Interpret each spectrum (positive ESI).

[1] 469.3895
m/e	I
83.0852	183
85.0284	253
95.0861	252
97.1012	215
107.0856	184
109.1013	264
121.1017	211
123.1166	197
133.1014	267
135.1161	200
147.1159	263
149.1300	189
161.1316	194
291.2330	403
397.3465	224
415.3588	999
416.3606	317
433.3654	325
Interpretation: Ion formula probably C28H53O5+. Eluted at 8.9 min.
Fragment ions: m/z 83.0852 C6H11+; m/z 85.0284 C4H5O2+; m/z 95.0861 C7H11+; m/z 97.1012 C7H13+; m/z 107.0856 C8H11+; m/z 109.1013 C8H13+; m/z 121.1017 C9H13+; m/z 123.1166 C9H15+; m/z 133.1014 C10H13+; m/z 135.1161 C10H15+; m/z 147.1159 C11H15+; m/z 161.1316 C12H17+; m/z 397.3465 C28H45O+ loss of H8O4

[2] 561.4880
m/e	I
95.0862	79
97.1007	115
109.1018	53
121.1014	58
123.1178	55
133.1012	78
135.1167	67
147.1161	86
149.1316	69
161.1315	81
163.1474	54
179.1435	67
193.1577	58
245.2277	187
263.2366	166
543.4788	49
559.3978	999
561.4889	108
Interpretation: Composition C36H65O4+; not identified further. Eluted at 8.5 min.

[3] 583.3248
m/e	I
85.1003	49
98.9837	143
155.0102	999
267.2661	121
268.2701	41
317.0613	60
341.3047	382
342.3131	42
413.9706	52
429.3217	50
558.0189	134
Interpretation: Probably LPI 18:0, C27H53O12P, as [M+H-H2O]+. Eluted at 7.5 min.
Fragment ions: m/z 85.1003 C6H13+; m/z 98.9837 H4O4P+; m/z 155.0102 C3H8O5P+; m/z 341.3047 C21H41O3+; m/z 429.3217 C24H45O6+

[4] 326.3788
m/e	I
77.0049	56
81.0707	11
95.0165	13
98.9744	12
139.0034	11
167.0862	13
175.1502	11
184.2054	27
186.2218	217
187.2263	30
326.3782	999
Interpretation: [M]+ of C22H48N; a weak lead is Didecyl-dimethylammonium, CCCCCCCCCC[N+](C)(C)CCCCCCCCCC or something close to it. Class: Organonitrogen compounds. Eluted at 7.8 min.
Fragment ions: m/z 184.2054 C12H26N+; m/z 186.2218 C12H28N+; m/z 326.3782 C22H48N+ precursor
Structure candidates for C22H48N [M]+, most likely first: 0.62 Didecyl-dimethylammonium, CCCCCCCCCC[N+](C)(C)CCCCCCCCCC; 0.38 not listed

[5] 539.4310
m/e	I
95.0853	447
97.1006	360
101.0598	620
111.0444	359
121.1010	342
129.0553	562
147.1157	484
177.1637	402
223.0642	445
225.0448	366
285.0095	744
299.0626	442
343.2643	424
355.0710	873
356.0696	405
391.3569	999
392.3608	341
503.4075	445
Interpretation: Reads as siloxane background ion. Eluted at 8.9 min.

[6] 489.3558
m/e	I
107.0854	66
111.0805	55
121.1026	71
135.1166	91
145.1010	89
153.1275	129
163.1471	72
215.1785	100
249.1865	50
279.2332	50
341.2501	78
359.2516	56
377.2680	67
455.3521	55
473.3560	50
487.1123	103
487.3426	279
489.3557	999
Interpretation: By mass alone: 153.1275 C10H17O+, 145.1010 C11H13+, 135.1166 C10H15+, 111.0805 C7H11O+, 107.0854 C8H11+. Formula: undetermined. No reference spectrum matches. Eluted at 8.3 min.

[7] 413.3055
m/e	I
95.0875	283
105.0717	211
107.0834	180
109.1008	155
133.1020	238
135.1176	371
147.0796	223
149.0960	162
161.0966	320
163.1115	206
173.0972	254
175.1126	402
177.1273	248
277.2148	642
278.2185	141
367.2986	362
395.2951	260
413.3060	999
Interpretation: Ion C27H41O3+, likely [M+H]+ of C27H40O3; structure open. Class: Steroids and steroid derivatives. Eluted at 8.0 min.
Fragment ions: m/z 109.1008 C8H13+; m/z 133.1020 C10H13+; m/z 135.1176 C10H15+; m/z 147.0796 C10H11O+; m/z 149.0960 C10H13O+; m/z 161.0966 C11H13O+; m/z 163.1115 C11H15O+; m/z 175.1126 C12H15O+; m/z 177.1273 C12H17O+; m/z 367.2986 C26H39O+ loss of CH2O2; m/z 395.2951 C27H39O2+ loss of H2O; m/z 413.3060 C27H41O3+ precursor
Structure candidates for C27H40O3 [M+H]+, most likely first: 0.15 CC(CCCC(C)C1CCC2C3C=CC4=CC(=O)CCC4(C)C3CCC12C)C(=O)O (in silico); 0.04 COC(=O)CCCCC(C)C1CCC2C3C=CC4=CC(=O)CCC4(C)C3CCC12C; 0.81 not listed

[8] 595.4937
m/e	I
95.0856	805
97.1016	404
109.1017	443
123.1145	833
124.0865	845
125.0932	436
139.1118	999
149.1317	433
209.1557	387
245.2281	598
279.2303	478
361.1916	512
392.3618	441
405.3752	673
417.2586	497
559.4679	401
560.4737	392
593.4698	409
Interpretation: Ion formula probably C36H67O6+. Eluted at 9.7 min.

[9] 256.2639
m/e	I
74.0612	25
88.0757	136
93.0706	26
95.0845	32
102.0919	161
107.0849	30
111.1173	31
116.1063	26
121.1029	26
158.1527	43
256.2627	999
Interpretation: [M+H]+ of C16H33NO; a weak lead is Palmitamide, CCCCCCCCCCCCCCCC(N)=O or something close to it. Class: Fatty Acyls. Eluted at 8.3 min.
Fragment ions: m/z 88.0757 C4H10NO+; m/z 93.0706 C7H9+; m/z 95.0845 C7H11+; m/z 102.0919 C5H12NO+; m/z 107.0849 C8H11+; m/z 111.1173 C8H15+; m/z 116.1063 C6H14NO+; m/z 256.2627 C16H34NO+ precursor
Structure candidates for C16H33NO [M+H]+, most likely first: 0.42 Palmitamide, CCCCCCCCCCCCCCCC(N)=O; 0.58 not listed

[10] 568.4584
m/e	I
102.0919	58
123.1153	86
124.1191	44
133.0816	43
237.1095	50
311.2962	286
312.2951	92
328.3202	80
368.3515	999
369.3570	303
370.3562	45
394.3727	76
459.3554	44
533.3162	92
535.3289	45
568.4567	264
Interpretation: Ion C33H62NO6+, likely [M+H]+ of C33H61NO6; structure open. A better scan would help confirm this. Eluted at 8.4 min.
Fragment ions: m/z 102.0919 C5H12NO+; m/z 328.3202 C20H42NO2+; m/z 368.3515 C23H46NO2+; m/z 568.4567 C33H62NO6+ precursor
Structure candidates for C33H61NO6 [M+H]+, most likely first: 0.18 CCCCCCCCCCCCCCCCCC(=O)OCCN1C(C)(C)CC(OC(=O)CCC(=O)O)CC1(C)C (in silico); 0.82 not listed

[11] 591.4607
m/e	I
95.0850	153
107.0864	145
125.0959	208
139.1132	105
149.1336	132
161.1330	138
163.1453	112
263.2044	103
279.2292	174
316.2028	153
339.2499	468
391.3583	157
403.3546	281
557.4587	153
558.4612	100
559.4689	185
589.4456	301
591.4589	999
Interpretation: By mass alone: 161.1330 C12H17+, 125.0959 C8H13O+, 95.0850 C7H11+. Formula: undetermined. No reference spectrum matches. Eluted at 9.4 min.

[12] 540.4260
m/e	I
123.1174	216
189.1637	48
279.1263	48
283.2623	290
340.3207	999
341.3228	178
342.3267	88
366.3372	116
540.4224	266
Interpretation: Ion C31H58NO6+, likely [M+H]+ of C31H57NO6; structure open. Class: Fatty Acyls. Eluted at 7.8 min.
Fragment ions: m/z 123.1174 C9H15+; m/z 189.1637 C14H21+; m/z 283.2623 C18H35O2+; m/z 340.3207 C21H42NO2+; m/z 366.3372 C23H44NO2+; m/z 540.4224 C31H58NO6+ precursor
Structure candidates for C31H57NO6 [M+H]+, most likely first: 0.23 CCCCCCCCCCCCCCCC(=O)OCCN1C(C)(C)CC(OC(=O)CCC(=O)O)CC1(C)C (in silico); 0.77 not listed

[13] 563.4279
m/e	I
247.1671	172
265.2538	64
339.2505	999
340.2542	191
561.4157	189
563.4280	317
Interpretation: Ion formula probably C32H60NaO6+. Eluted at 9.0 min.
Fragment ions: m/z 247.1671 C14H24NaO2+; m/z 339.2505 C18H36NaO4+; m/z 563.4280 C32H60NaO6+ precursor

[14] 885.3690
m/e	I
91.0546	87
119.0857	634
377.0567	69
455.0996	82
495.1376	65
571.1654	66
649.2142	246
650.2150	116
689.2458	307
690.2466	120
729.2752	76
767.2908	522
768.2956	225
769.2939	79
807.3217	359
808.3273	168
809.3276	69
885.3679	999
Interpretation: [M+H]+ of C53H58O8P2; best candidate, uncertain: CC(C)(c1ccccc1)c1ccc(OP2(=O)OCC3(CO2)COP(=O)(Oc2ccc(C(C)(C)c4ccccc4)cc2C(C)(C)c2ccccc2)OC3)c(C(C)(C)c2ccccc2)c1. Eluted at 9.6 min.
Fragment ions: m/z 91.0546 C7H7+; m/z 119.0857 C9H11+; m/z 377.0567 C21H14O5P+; m/z 495.1376 C37H19O2+; m/z 649.2142 C42H34O5P+; m/z 689.2458 C45H38O5P+; m/z 729.2752 C41H47O8P2+; m/z 807.3217 C47H53O8P2+ loss of C6H6; m/z 885.3679 C53H59O8P2+ precursor
Structure candidates for C53H58O8P2 [M+H]+, most likely first: 0.55 CC(C)(c1ccccc1)c1ccc(OP2(=O)OCC3(CO2)COP(=O)(Oc2ccc(C(C)(C)c4ccccc4)cc2C(C)(C)c2ccccc2)OC3)c(C(C)(C)c2ccccc2)c1; 0.45 not listed

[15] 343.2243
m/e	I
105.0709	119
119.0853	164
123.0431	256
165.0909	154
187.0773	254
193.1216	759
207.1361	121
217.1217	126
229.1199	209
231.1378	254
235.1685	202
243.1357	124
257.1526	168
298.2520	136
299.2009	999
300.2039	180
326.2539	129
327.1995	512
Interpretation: Ion formula probably C20H32NaO3+. A better scan would help confirm this. Eluted at 7.1 min.

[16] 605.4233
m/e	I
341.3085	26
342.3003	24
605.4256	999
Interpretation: Composition C30H62NaO10+; not identified further. Another ion of the same compound would help confirm this. Eluted at 7.7 min.

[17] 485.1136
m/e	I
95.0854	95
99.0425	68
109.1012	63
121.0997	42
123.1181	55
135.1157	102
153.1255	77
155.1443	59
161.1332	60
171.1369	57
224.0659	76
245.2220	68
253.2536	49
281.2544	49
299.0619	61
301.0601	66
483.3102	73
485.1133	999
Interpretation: Ion formula probably C23H21F3N2NaO3S+. Another ion of the same compound would help confirm this. Eluted at 8.2 min.

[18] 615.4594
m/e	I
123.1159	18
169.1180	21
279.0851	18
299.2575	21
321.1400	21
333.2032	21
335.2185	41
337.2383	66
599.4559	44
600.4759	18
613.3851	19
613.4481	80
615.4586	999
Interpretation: Ion formula probably C36H64NaO6+. A better scan would help confirm this. Eluted at 9.2 min.

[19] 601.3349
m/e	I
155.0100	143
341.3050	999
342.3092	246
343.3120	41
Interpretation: Probably LPI 18:0, C27H53O12P, as [M+H]+. Eluted at 7.5 min.
Fragment ions: m/z 155.0100 C3H8O5P+; m/z 341.3050 C21H41O3+

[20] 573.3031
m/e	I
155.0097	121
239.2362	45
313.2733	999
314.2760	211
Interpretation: Probably LPI 16:0, C25H49O12P, as [M+H]+. Eluted at 6.8 min.
Fragment ions: m/z 155.0097 C3H8O5P+; m/z 239.2362 C16H31O+; m/z 313.2733 C19H37O3+

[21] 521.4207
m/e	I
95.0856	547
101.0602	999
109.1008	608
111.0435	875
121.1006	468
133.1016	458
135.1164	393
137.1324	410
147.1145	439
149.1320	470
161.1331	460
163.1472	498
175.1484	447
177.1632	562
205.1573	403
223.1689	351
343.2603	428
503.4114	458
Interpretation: Ion formula probably C32H57O5+. A better scan would help confirm this. Eluted at 8.9 min.
Fragment ions: m/z 95.0856 C7H11+; m/z 101.0602 C5H9O2+; m/z 109.1008 C8H13+; m/z 111.0435 C6H7O2+; m/z 121.1006 C9H13+; m/z 133.1016 C10H13+; m/z 135.1164 C10H15+; m/z 137.1324 C10H17+; m/z 149.1320 C11H17+; m/z 161.1331 C12H17+; m/z 163.1472 C12H19+; m/z 175.1484 C13H19+; m/z 177.1632 C13H21+; m/z 223.1689 C14H23O2+

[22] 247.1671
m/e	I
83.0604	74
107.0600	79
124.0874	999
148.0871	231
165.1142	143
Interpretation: Ion formula probably C12H19N6+. Eluted at 9.3 min.
Fragment ions: m/z 83.0604 C4H7N2+; m/z 107.0600 C6H7N2+; m/z 124.0874 C6H10N3+; m/z 148.0871 C8H10N3+ loss of C4H9N3; m/z 165.1142 C8H13N4+ loss of C4H6N2

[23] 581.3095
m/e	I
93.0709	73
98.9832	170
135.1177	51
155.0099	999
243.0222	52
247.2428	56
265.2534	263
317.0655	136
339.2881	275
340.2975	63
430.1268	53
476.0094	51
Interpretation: A weak lead: LPI 18:1, C27H51O12P, [M+H-H2O]+. Eluted at 7.0 min.
Fragment ions: m/z 98.9832 H4O4P+; m/z 155.0099 C3H8O5P+; m/z 247.2428 C18H31+; m/z 265.2534 C18H33O+; m/z 339.2881 C21H39O3+

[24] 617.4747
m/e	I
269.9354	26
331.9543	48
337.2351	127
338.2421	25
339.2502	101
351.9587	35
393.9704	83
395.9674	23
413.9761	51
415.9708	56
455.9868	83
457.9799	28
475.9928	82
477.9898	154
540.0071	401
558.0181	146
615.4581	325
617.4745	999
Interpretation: Ion formula probably C36H66NaO6+. A better scan would help confirm this. Eluted at 9.5 min.

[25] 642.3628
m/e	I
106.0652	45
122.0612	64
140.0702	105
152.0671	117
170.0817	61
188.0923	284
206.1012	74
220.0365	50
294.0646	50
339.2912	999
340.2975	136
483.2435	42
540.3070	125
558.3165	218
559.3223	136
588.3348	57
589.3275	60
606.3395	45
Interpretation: By mass alone: 170.0817 C8H12NO3+, 140.0702 C7H10NO2+. Formula: undetermined. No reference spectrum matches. Eluted at 6.9 min.

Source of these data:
Organism or sample type: Homo sapiens
Instrument: maXis
This injection: mdd onset: After HIV; material: blood plasma; clinical group: HIV+, Current MDD
Dataset: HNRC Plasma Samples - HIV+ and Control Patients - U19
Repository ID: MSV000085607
